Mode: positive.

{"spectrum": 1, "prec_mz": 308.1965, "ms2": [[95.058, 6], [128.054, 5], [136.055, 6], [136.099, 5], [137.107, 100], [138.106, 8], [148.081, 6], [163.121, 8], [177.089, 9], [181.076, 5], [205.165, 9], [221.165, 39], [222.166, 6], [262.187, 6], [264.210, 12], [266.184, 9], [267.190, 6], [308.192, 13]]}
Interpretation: C16H26N3O3+; most likely C16H25N3O3 as [M+H]+. No structure assigned. A better scan would help confirm this. (p = 0.84). Retention time: 2.5 min.
Peaks:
137.107: C8H13N2+ (loss of C8H13NO3)
163.121: C10H15N2+ (loss of C6H11NO3)
221.165: C13H21N2O+ (loss of C3H5NO2)
266.184: C14H24N3O2+ (loss of C2H2O)
308.192: C16H26N3O3+ precursor

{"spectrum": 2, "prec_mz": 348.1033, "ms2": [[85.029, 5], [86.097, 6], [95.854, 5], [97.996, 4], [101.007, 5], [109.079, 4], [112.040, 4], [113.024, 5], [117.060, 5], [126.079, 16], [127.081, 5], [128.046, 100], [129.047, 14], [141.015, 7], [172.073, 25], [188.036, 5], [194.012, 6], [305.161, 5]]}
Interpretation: Tentatively Cc1ncc([N+](=O)[O-])n1CCOC1OC(C(=O)O)C(O)C(O)C1O or a related isomer (C12H17N3O9, [M+H]+). A better scan would help confirm this. (p = 0.53). Retention time: 1.0 min.
Chance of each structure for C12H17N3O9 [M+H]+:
53% Cc1ncc([N+](=O)[O-])n1CCOC1OC(C(=O)O)C(O)C(O)C1O
47% none of these
Peaks:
128.046: C4H6N3O2+

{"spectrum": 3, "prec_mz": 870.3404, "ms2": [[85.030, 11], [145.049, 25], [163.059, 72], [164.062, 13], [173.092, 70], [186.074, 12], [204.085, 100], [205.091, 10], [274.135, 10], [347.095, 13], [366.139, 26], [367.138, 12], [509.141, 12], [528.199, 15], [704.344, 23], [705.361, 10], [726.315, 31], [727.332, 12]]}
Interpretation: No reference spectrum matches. Formula: undetermined. Retention time: 2.5 min.

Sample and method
Source: Mus musculus
Mass spectrometer: maXis
Preparation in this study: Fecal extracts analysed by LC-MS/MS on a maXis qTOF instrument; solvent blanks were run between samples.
Time: week 1
Treatment: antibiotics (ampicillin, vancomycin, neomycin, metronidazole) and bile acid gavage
Material: feces
Method: maXis qTOF, LC-MS/MS
Study: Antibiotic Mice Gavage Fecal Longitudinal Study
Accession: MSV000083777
